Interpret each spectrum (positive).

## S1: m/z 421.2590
81.070 18 C6H9+
93.070 18 C7H9+
95.086 17 C7H11+
105.070 15 C8H9+
107.086 15 C8H11+
109.065 12 C7H9O+
109.101 18 C8H13+
119.086 18 C9H11+
121.101 13 C9H13+
131.086 12 C10H11+
133.101 12 C10H13+
145.101 12 C11H13+
155.086 25 C12H11+
161.096 15 C11H13O+
183.117 15 C14H15+
211.112 25 C15H15O+
243.139 14 C16H19O2+
421.260 100 precursor
Likely formula C24H36O6 ([M+H]+, ion C24H37O6+). Estimated probability 0.76. RT 628 s.

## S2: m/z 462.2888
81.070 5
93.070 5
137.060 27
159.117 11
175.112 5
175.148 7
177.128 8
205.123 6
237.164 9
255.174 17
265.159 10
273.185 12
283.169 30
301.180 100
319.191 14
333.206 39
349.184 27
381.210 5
Fragments with one fitting formula: 159.117 C12H15+, 137.060 C8H9O2+, 81.070 C6H9+. RT 636 s.

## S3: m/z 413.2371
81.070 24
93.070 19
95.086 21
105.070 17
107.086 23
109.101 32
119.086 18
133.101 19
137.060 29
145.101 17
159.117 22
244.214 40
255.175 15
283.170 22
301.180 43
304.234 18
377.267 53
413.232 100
Fragments with one fitting formula: 159.117 C12H15+, 145.101 C11H13+, 137.060 C8H9O2+, 133.101 C10H13+, 119.086 C9H11+, 109.101 C8H13+, 107.086 C8H11+, 105.070 C8H9+, 95.086 C7H11+, 93.070 C7H9+, 81.070 C6H9+. RT 637 s.

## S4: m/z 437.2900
81.070 16 C6H9+
87.081 7 C5H11O+
89.060 6
93.070 9 C7H9+
95.086 16 C7H11+
105.070 9 C8H9+
107.085 9 C8H11+
109.065 6 C7H9O+
109.101 6 C8H13+
119.086 6 C9H11+
121.101 8 C9H13+
123.080 7 C8H11O+
133.101 9 C10H13+
135.081 6 C9H11O+
145.101 7 C11H13+
159.117 6 C12H15+
161.133 8 C12H17+
437.292 100 precursor
Ion formula probably C25H41O6+. Estimated probability 0.90. RT 653 s.

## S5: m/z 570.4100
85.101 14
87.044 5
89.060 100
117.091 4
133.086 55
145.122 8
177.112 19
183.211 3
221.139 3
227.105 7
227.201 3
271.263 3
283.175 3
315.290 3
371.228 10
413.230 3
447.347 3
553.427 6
Fragments with one fitting formula: 145.122 C8H17O2+, 133.086 C6H13O3+, 89.060 C4H9O2+, 85.101 C6H13+. RT 664 s.

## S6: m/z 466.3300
81.070 6 C6H9+
85.101 17 C6H13+
87.044 5 C4H7O2+
89.060 26
93.070 5 C7H9+
95.086 6 C7H11+
107.086 6 C8H11+
109.101 6 C8H13+
117.055 100 C5H9O3+
133.086 19
161.082 8
239.148 9
267.144 9
294.317 8 C20H40N+
317.247 6 C21H33O2+
331.263 7 C22H35O2+
349.275 10
421.352 6
Ion formula probably C23H49NO6P+. Estimated probability 0.57. RT 667 s.

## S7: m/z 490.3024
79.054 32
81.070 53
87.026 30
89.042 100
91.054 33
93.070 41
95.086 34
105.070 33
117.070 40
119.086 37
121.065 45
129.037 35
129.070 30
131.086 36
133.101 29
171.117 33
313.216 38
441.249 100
Candidate ion formulas, none certain: C25H48NO4S2+ (score 0.14, explains 95%). Fragments with one fitting formula: 171.117 C13H15+, 133.101 C10H13+, 131.086 C10H11+, 129.070 C10H9+, 121.065 C8H9O+, 119.086 C9H11+, 117.070 C9H9+, 105.070 C8H9+, 95.086 C7H11+, 93.070 C7H9+, 91.054 C7H7+, 81.070 C6H9+, 79.054 C6H7+. RT 669 s.

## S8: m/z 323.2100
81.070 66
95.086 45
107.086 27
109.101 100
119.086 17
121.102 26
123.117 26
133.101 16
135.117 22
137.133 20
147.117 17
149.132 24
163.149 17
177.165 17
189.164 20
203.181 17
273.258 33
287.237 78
Fragments with one fitting formula: 163.149 C12H19+, 149.132 C11H17+, 147.117 C11H15+, 137.133 C10H17+, 135.117 C10H15+, 133.101 C10H13+, 123.117 C9H15+, 121.102 C9H13+, 119.086 C9H11+, 109.101 C8H13+, 107.086 C8H11+, 95.086 C7H11+, 81.070 C6H9+. RT 670 s.

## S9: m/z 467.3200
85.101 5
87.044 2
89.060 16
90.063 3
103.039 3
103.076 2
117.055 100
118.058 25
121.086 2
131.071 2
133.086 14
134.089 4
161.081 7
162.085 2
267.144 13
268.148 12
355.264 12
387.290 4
Likely formula C26H40O6 ([M+NH4]+, ion C26H44NO6+). What was isolated is the M+1 isotope of that ion. Estimated probability 0.75. RT 677 s.

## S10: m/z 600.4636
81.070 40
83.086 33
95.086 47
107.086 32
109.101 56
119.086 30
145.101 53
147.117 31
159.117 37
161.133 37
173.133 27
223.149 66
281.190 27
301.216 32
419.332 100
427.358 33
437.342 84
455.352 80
Candidate ion formulas, none certain: C37H62NO5+ (score 0.89, explains 92%). Under C37H62NO5+: main product ions: 455.352 C30H47O3+, 437.342 C30H45O2+, 427.358 C29H47O2+, 301.216 C20H29O2+, 281.190 C20H25O+, 223.149 C17H19+, 173.133 C13H17+, 161.133 C12H17+, 159.117 C12H15+, 147.117 C11H15+, 145.101 C11H13+, 119.086 C9H11+, 109.101 C8H13+, 107.086 C8H11+, 95.086 C7H11+, 83.086 C6H11+, 81.070 C6H9+. RT 685 s.

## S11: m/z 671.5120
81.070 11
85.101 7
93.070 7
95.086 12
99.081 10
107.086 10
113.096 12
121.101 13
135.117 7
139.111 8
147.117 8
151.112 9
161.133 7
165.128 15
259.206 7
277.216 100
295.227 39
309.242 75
Candidate ion formulas, none certain: C38H71O9+ (score 0.22, explains 96%). Fragments with one fitting formula: 165.128 C11H17O+, 161.133 C12H17+, 151.112 C10H15O+, 147.117 C11H15+, 135.117 C10H15+, 121.101 C9H13+, 113.096 C7H13O+, 107.086 C8H11+, 99.081 C6H11O+, 95.086 C7H11+, 93.070 C7H9+, 85.101 C6H13+, 81.070 C6H9+. RT 694 s.

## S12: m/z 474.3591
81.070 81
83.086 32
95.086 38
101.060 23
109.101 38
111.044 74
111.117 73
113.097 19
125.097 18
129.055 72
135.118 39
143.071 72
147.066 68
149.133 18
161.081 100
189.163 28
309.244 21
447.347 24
Candidate ion formulas, none certain: C29H48NO4+ (score 0.58, explains 78%). Under C29H48NO4+: fragment formulas: 447.347 C28H47O4+, 309.244 C19H33O3+, 161.081 C7H13O4+, 149.133 C11H17+, 147.066 C6H11O4+, 143.071 C7H11O3+, 135.118 C10H15+, 129.055 C6H9O3+, 125.097 C8H13O+, 113.097 C7H13O+, 111.117 C8H15+, 111.044 C6H7O2+, 109.101 C8H13+, 101.060 C5H9O2+, 95.086 C7H11+, 83.086 C6H11+, 81.070 C6H9+. Losses from the precursor: HCN to 447.347. RT 702 s.

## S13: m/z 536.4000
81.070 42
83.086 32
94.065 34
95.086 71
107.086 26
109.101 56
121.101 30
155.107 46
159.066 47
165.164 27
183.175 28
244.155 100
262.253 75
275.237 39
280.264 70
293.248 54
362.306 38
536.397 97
Candidate ion formulas, none certain: C28H58NO6S+ (score 0.15, explains 95%). Fragments with one fitting formula: 165.164 C12H21+, 159.066 C7H11O4+, 155.107 C9H15O2+, 121.101 C9H13+, 109.101 C8H13+, 107.086 C8H11+, 95.086 C7H11+, 94.065 C6H8N+, 83.086 C6H11+, 81.070 C6H9+. RT 705 s.

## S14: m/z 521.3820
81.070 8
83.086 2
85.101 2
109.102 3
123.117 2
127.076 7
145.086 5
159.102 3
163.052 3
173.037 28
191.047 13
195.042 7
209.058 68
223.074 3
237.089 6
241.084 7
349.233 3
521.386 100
Candidate ion formulas, none certain: C29H54NaO6+ (score 0.18, explains 87%). Fragments with one fitting formula: 145.086 C7H13O3+, 127.076 C7H11O2+, 81.070 C6H9+. RT 705 s.

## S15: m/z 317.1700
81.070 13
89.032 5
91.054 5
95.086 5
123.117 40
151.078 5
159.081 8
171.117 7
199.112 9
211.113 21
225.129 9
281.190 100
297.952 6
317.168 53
Fragments with one fitting formula: 171.117 C13H15+, 123.117 C9H15+, 91.054 C7H7+, 81.070 C6H9+. RT 707 s.

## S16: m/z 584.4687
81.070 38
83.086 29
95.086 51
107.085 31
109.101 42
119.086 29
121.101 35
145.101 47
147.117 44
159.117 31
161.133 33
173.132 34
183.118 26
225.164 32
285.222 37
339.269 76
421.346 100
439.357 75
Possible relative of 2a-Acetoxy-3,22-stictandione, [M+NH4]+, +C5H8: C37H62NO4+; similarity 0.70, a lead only. Candidate ion formulas, none certain: C37H62NO4+ (score 0.89, explains 92%). Under C37H62NO4+: fragment formulas: 439.357 C30H47O2+, 421.346 C30H45O+, 339.269 C24H35O+, 285.222 C20H29O+, 225.164 C17H21+, 183.118 C14H15+, 173.132 C13H17+, 161.133 C12H17+, 159.117 C12H15+, 147.117 C11H15+, 145.101 C11H13+, 121.101 C9H13+, 119.086 C9H11+, 109.101 C8H13+, 107.085 C8H11+, 95.086 C7H11+, 83.086 C6H11+, 81.070 C6H9+. RT 723 s.

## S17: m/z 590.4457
81.070 45 C6H9+
83.086 32 C6H11+
93.070 25 C7H9+
95.086 37 C7H11+
97.011 63 C5H5S+
97.101 22 C7H13+
111.026 18 C6H7S+
119.086 18 C9H11+
121.101 25 C9H13+
133.101 24 C10H13+
135.117 21 C10H15+
147.117 18 C11H15+
191.089 50 C12H15S+
209.100 51 C12H17OS+
217.195 47 C16H25+
235.206 45 C16H27O+
477.340 34 C29H49O3S+
509.366 100 C30H53O4S+ (loss of C2H11NO2)
Ion formula probably C32H64NO6S+. Estimated probability 0.56. RT 733 s.

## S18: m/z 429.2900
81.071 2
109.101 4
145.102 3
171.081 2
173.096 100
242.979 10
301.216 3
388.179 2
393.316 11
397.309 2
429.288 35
Candidate ion formulas, none certain: C29H37N2O+ (score 0.20, explains 45%). RT 742 s.

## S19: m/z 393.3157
81.070 5 C6H9+
95.086 4 C7H11+
97.101 3
109.101 4
123.116 3
137.132 3
145.101 2
158.072 2
171.081 19 C12H11O+
173.096 100 C12H13O+
187.112 4 C13H15O+
199.111 3
207.211 4 C15H27+
213.128 4 C15H17O+
225.128 7 C16H17O+
393.315 42 precursor
Likely formula C28H40O ([M+H]+, ion C28H41O+). Estimated probability 0.87. RT 773 s.
Structure candidates for C28H40O [M+H]+, most likely first: ergosta-4,6,8,22-tetraen-3-one, CC(C)C(C)C=CC(C)C1CCC2C3=C(CCC21C)C1(C)CCC(=O)C=C1C=C3 30%; Cc1c2c(cc3c1CCC1(C)C3CCC1C(C)C=CC(C)C(C)C)CCC(=O)C2 (in silico) 3%; none of these 67%

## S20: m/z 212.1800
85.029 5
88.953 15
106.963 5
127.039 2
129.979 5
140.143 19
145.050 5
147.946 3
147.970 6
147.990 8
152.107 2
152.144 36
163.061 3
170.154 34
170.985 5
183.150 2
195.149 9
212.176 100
Unassigned. RT 802 s.

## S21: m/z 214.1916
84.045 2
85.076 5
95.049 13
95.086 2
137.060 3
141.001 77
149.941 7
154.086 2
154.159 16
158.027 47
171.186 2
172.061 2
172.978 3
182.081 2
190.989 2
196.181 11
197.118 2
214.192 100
Ion formula probably C11H24N3O+. This spectrum alone may not be enough to confirm it. RT 837 s.

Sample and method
Source given for the study: environmental samples
Instrument: Q Exactive
Run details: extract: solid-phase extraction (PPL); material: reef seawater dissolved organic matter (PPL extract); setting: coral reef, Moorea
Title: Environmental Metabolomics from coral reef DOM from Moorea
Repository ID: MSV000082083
